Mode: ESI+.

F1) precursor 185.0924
mz=70.0654; relInt=39; ann=C4H8N+
mz=72.0811; relInt=20; ann=C4H10N+
mz=98.0601; relInt=17; ann=C5H8NO+
mz=114.0551; relInt=24; ann=C5H8NO2+
mz=116.0707; relInt=20; ann=C5H10NO2+
mz=121.0761; relInt=18; ann=C7H9N2+
mz=126.0552; relInt=23; ann=C6H8NO2+
mz=128.0708; relInt=78; ann=C6H10NO2+
mz=128.1072; relInt=22
mz=140.0709; relInt=28; ann=C7H10NO2+
mz=144.0658; relInt=19; ann=C6H10NO3+
mz=148.0395; relInt=32
mz=149.0428; relInt=17
mz=149.0711; relInt=100; ann=C8H9N2O+
mz=166.0500; relInt=81
mz=167.0533; relInt=50
mz=167.0816; relInt=55; ann=C8H11N2O2+
mz=185.0924; relInt=75; ann=precursor
ID: Best ion formula, uncertain: C8H13N2O3+. Estimated probability 0.83. It comes off at 22 s.

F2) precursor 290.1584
mz=60.0812; relInt=17; ann=C3H10N+
mz=70.0654; relInt=23; ann=C4H8N+
mz=74.0602; relInt=18; ann=C3H8NO+
mz=84.0809; relInt=20; ann=C5H10N+
mz=85.0285; relInt=58; ann=C4H5O2+
mz=86.0601; relInt=25; ann=C4H8NO+
mz=86.0965; relInt=69; ann=C5H12N+
mz=101.0597; relInt=14; ann=C5H9O2+
mz=113.0711; relInt=26
mz=129.0548; relInt=34; ann=C6H9O3+
mz=131.0818; relInt=42
mz=132.1021; relInt=30; ann=C6H14NO2+
mz=143.1181; relInt=24
mz=159.0765; relInt=41
mz=173.1290; relInt=21
mz=231.0865; relInt=38; ann=C10H15O6+
mz=272.1599; relInt=14
mz=290.1598; relInt=100; ann=precursor
ID: Best ion formula, uncertain: C13H24NO6+. Estimated probability 0.79. It comes off at 38 s.

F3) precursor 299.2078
mz=70.0654; relInt=5; ann=C4H8N+
mz=194.1293; relInt=13; ann=C10H16N3O+
mz=195.1133; relInt=76; ann=C10H15N2O2+
mz=196.1168; relInt=9
mz=212.1397; relInt=12; ann=C10H18N3O2+
mz=254.1499; relInt=100; ann=C12H20N3O3+
mz=255.1534; relInt=14
ID: Best ion formula, uncertain: C14H27N4O3+. Estimated probability 0.70. It comes off at 45 s.

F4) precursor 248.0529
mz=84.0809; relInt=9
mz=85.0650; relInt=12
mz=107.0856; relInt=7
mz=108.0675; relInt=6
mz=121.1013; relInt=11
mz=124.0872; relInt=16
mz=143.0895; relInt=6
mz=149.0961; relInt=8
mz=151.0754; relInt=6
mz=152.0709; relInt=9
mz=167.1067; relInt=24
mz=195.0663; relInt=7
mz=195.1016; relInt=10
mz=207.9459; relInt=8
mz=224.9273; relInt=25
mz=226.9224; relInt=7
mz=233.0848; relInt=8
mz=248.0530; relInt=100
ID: Best ion formula, uncertain: C10H11NNaO5+. Another ion of the same compound would help confirm this. It comes off at 72 s.

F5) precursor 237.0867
mz=90.9768; relInt=5
mz=120.0446; relInt=33; ann=C7H6NO+
mz=121.0286; relInt=14; ann=C7H5O2+
mz=162.0550; relInt=100; ann=C9H8NO2+
mz=163.0581; relInt=10
mz=163.0759; relInt=3
ID: Likely 2-[(4-acetamidobenzoyl)amino]acetic acid, CC(=O)Nc1ccc(C(=O)NCC(=O)O)cc1 (C11H12N2O4, [M+H]+). Likely class: Benzene and substituted derivatives. Estimated probability 0.71. It comes off at 94 s.
Chance of each structure for C11H12N2O4 [M+H]+: 2-[(4-acetamidobenzoyl)amino]acetic acid, CC(=O)Nc1ccc(C(=O)NCC(=O)O)cc1 (0.71) | none of these (0.29)

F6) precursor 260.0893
mz=70.0654; relInt=19; ann=C4H8N+
mz=86.0965; relInt=26; ann=C5H12N+
mz=99.0441; relInt=18; ann=C5H7O2+
mz=100.0393; relInt=35; ann=C4H6NO2+
mz=118.0499; relInt=13; ann=C4H8NO3+
mz=123.0807; relInt=27; ann=C8H11O+
mz=139.0755; relInt=26; ann=C8H11O2+
mz=145.0762; relInt=18
mz=146.0450; relInt=100; ann=C5H8NO4+
mz=151.0755; relInt=16; ann=C9H11O2+
mz=165.0911; relInt=15; ann=C10H13O2+
mz=167.0704; relInt=17; ann=C9H11O3+
mz=170.0600; relInt=30; ann=C11H8NO+
mz=188.0710; relInt=64; ann=C11H10NO2+
mz=207.1018; relInt=17; ann=C12H15O3+
mz=214.1440; relInt=17
mz=225.1123; relInt=27
mz=260.0894; relInt=55; ann=precursor
ID: [M+Na]+ of C12H15NO4; best candidate, uncertain: 3-(4-hydroxyphenyl)-2-(propanoylamino)propanoic acid, CCC(=O)NC(Cc1ccc(O)cc1)C(=O)O. Another ion of the same compound would help confirm this. Estimated probability 0.69. It comes off at 127 s.

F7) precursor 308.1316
mz=58.0656; relInt=10; ann=C3H8N+
mz=70.0654; relInt=16; ann=C4H8N+
mz=72.0810; relInt=11; ann=C4H10N+
mz=74.0603; relInt=15; ann=C3H8NO+
mz=84.0809; relInt=6; ann=C5H10N+
mz=86.0601; relInt=14; ann=C4H8NO+
mz=100.0756; relInt=4; ann=C5H10NO+
mz=114.0915; relInt=11; ann=C6H12NO+
mz=128.0622; relInt=5
mz=130.0501; relInt=8; ann=C5H8NO3+
mz=130.0866; relInt=12; ann=C6H12NO2+
mz=149.0421; relInt=11; ann=C9H9S+
mz=161.0419; relInt=100; ann=C10H9S+
mz=162.0454; relInt=9
mz=177.0370; relInt=32; ann=C10H9OS+
mz=221.0631; relInt=8; ann=C12H13O2S+
mz=264.1052; relInt=15; ann=C14H18NO2S+
mz=308.1313; relInt=84; ann=precursor
ID: Ion C16H22NO3S+, likely [M+H]+ of C16H21NO3S; structure open. Likely class: Benzothiophenes. Estimated probability 0.90. It comes off at 128 s.

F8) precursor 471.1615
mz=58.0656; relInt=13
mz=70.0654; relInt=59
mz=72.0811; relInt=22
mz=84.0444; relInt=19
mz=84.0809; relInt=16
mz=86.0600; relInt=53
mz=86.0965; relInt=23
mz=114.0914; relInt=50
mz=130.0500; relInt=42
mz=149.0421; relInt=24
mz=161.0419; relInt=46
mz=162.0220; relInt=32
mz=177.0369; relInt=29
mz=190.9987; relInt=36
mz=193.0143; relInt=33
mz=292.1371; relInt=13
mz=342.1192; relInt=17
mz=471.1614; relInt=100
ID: Neutral losses: C5H7NO3 to 342.1192. Candidate ion formulas, none certain: C21H31N2O6S2+ (score 0.60, explains 100%). If C21H31N2O6S2+: fragment formulas: 342.1192 C16H24NO3S2+, 292.1371 C16H22NO2S+, 190.9987 C10H7S2+, 177.0369 C10H9OS+, 162.0220 C5H8NO3S+, 161.0419 C10H9S+, 149.0421 C9H9S+, 130.0500 C5H8NO3+, 114.0914 C6H12NO+, 86.0965 C5H12N+, 86.0600 C4H8NO+, 84.0809 C5H10N+, 84.0444 C4H6NO+, 72.0811 C4H10N+, 70.0654 C4H8N+, 58.0656 C3H8N+. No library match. It comes off at 137 s.

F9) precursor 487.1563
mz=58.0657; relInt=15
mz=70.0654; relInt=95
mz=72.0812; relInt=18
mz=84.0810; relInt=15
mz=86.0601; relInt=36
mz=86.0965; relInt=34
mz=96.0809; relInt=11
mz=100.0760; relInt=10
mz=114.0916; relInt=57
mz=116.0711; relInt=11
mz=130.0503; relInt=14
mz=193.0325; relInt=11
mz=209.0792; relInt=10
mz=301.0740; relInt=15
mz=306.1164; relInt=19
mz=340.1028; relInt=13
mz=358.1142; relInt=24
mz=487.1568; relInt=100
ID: Neutral losses: C5H7NO3 to 358.1142. Small ions: 130.0503 C5H8NO3+, 116.0711 C5H10NO2+, 114.0916 C6H12NO+, 100.0760 C5H10NO+, 96.0809 C6H10N+, 86.0965 C5H12N+, 86.0601 C4H8NO+, 84.0810 C5H10N+, 72.0812 C4H10N+, 70.0654 C4H8N+. Commonly read as 86.0965 (leucine or isoleucine immonium), 84.0810 (lysine or pipecolate immonium), 70.0654 (proline immonium), though other structures fit. Candidate ion formulas, none certain: C21H31N2O7S2+ (score 0.10, explains 92%). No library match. It comes off at 143 s.

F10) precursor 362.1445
mz=57.0704; relInt=30; ann=C4H9+
mz=70.0655; relInt=21; ann=C4H8N+
mz=72.0810; relInt=58; ann=C4H10N+
mz=84.0808; relInt=15; ann=C5H10N+
mz=86.0965; relInt=16; ann=C5H12N+
mz=111.0805; relInt=35; ann=C7H11O+
mz=116.0707; relInt=100; ann=C5H10NO2+
mz=120.0809; relInt=75; ann=C8H10N+
mz=141.0913; relInt=10; ann=C8H13O2+
mz=171.1493; relInt=17
mz=202.1272; relInt=13
mz=219.1490; relInt=46
mz=247.1446; relInt=17
mz=263.0913; relInt=11; ann=C14H15O5+
mz=291.0862; relInt=11; ann=C15H15O6+
mz=309.0966; relInt=19; ann=C15H17O7+
mz=327.1072; relInt=62; ann=C15H19O8+
mz=328.1106; relInt=10
ID: Best ion formula, uncertain: C15H24NO9+. Estimated probability 0.59. It comes off at 158 s.

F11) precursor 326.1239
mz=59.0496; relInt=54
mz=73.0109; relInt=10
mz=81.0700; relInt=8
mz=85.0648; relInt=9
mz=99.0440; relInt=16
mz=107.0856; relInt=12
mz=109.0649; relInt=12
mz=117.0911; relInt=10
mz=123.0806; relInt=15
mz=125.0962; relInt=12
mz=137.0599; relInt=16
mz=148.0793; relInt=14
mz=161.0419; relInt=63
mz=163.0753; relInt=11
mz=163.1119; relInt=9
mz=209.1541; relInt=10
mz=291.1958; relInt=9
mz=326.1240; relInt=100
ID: Candidate ion formulas, none certain: C16H24NO2S2+ (score 0.80, explains 96%). The first would be C16H23NO2S2 as [M+H]+. If C16H24NO2S2+: assigned ions: 209.1541 C13H21O2+, 163.1119 C11H15O+, 163.0753 C10H11O2+, 161.0419 C10H9S+, 148.0793 C6H14NOS+, 137.0599 C8H9O2+, 125.0962 C8H13O+, 123.0806 C8H11O+, 117.0911 C6H13O2+, 109.0649 C7H9O+, 107.0856 C8H11+, 99.0440 C5H7O2+, 85.0648 C5H9O+, 81.0700 C6H9+, 73.0109 C3H5S+, 59.0496 C3H7O+. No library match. It comes off at 188 s.

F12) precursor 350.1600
mz=95.0855; relInt=4
mz=99.0441; relInt=6; ann=C5H7O2+
mz=105.0701; relInt=6; ann=C8H9+
mz=107.0856; relInt=3
mz=109.0648; relInt=5; ann=C7H9O+
mz=123.0442; relInt=24; ann=C7H7O2+
mz=125.0964; relInt=3
mz=133.0650; relInt=100; ann=C9H9O+
mz=134.0684; relInt=11
mz=142.0497; relInt=4
mz=151.0755; relInt=21; ann=C9H11O2+
mz=164.0703; relInt=3
mz=165.0547; relInt=44; ann=C9H9O3+
mz=166.0583; relInt=4
mz=183.0657; relInt=3
mz=183.1016; relInt=4
mz=224.0916; relInt=4; ann=C11H14NO4+
mz=226.0531; relInt=11
ID: Ion C18H24NO6+, likely [M+NH4]+ of C18H20O6; structure open. Estimated probability 0.84. It comes off at 202 s.

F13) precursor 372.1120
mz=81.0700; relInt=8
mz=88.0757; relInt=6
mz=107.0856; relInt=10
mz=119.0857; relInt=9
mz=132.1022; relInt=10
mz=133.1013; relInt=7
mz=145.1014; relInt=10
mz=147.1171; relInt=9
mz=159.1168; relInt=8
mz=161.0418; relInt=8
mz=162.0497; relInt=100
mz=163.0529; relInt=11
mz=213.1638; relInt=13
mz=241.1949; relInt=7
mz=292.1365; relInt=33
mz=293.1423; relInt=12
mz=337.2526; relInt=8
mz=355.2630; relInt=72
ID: Small ions: 159.1168 C12H15+, 147.1171 C11H15+, 145.1014 C11H13+, 133.1013 C10H13+, 132.1022 C6H14NO2+, 119.0857 C9H11+, 107.0856 C8H11+, 88.0757 C4H10NO+, 81.0700 C6H9+. Formula: undetermined. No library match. It comes off at 224 s.

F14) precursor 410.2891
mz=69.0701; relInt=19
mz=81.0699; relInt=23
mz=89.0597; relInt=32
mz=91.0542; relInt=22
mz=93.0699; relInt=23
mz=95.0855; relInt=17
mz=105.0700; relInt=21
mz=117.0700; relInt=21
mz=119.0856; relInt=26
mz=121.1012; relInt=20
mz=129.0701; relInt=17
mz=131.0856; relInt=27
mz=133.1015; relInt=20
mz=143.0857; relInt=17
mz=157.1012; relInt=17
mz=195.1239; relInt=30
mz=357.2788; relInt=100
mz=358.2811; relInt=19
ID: Small ions: 157.1012 C12H13+, 143.0857 C11H11+, 133.1015 C10H13+, 131.0856 C10H11+, 129.0701 C10H9+, 121.1012 C9H13+, 119.0856 C9H11+, 117.0700 C9H9+, 105.0700 C8H9+, 95.0855 C7H11+, 93.0699 C7H9+, 91.0542 C7H7+, 89.0597 C4H9O2+, 81.0699 C6H9+, 69.0701 C5H9+. Commonly read as 91.0542 (benzyl or tropylium), 89.0597 (polyethylene glycol unit), though other structures fit. Formula: undetermined. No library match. It comes off at 275 s.

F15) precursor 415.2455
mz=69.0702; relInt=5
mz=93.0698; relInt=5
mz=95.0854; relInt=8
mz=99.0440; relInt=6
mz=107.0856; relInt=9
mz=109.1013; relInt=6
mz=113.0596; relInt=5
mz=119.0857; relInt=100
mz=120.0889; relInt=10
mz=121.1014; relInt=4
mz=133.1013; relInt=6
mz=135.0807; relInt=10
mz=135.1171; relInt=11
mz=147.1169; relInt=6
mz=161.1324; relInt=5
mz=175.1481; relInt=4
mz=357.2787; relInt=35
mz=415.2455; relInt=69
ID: Small ions: 161.1324 C12H17+, 147.1169 C11H15+, 135.1171 C10H15+, 135.0807 C9H11O+, 133.1013 C10H13+, 119.0857 C9H11+, 113.0596 C6H9O2+, 109.1013 C8H13+, 107.0856 C8H11+, 99.0440 C5H7O2+, 95.0854 C7H11+, 93.0698 C7H9+, 69.0702 C5H9+. Formula: undetermined. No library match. It comes off at 277 s.

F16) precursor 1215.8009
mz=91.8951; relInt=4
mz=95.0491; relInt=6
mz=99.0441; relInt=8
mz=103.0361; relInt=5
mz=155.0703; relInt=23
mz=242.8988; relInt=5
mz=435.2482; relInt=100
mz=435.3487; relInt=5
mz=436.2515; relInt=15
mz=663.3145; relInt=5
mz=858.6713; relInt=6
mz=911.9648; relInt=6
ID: Small ions: 155.0703 C8H11O3+, 99.0441 C5H7O2+, 95.0491 C6H7O+. Formula: undetermined. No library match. It comes off at 283 s.

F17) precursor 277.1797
mz=64.9777; relInt=17
mz=69.0702; relInt=11; ann=C5H9+
mz=80.9480; relInt=23
mz=81.0700; relInt=20; ann=C6H9+
mz=89.0597; relInt=17
mz=90.9767; relInt=18
mz=93.0699; relInt=13; ann=C7H9+
mz=95.0855; relInt=12; ann=C7H11+
mz=97.0649; relInt=13; ann=C6H9O+
mz=109.1013; relInt=12; ann=C8H13+
mz=111.0442; relInt=18; ann=C6H7O2+
mz=121.1014; relInt=12; ann=C9H13+
mz=135.1171; relInt=13; ann=C10H15+
mz=137.0600; relInt=100; ann=C8H9O2+
mz=147.1170; relInt=12; ann=C11H15+
mz=149.0235; relInt=18; ann=C8H5O3+
mz=231.1747; relInt=11; ann=C16H23O+
mz=277.1788; relInt=11; ann=precursor
ID: Ion C17H25O3+, likely [M+H]+ of C17H24O3; structure open. Estimated probability 0.81. It comes off at 308 s.

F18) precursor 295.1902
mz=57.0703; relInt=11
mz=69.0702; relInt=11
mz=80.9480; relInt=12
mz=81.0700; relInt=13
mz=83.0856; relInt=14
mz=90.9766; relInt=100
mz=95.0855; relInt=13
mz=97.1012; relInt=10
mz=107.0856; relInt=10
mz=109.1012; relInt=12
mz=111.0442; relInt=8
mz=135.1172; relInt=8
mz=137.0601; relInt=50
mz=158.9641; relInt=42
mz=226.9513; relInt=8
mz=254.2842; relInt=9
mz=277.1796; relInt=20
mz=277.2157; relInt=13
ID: The ion is C17H27O4+. It comes off at 308 s.
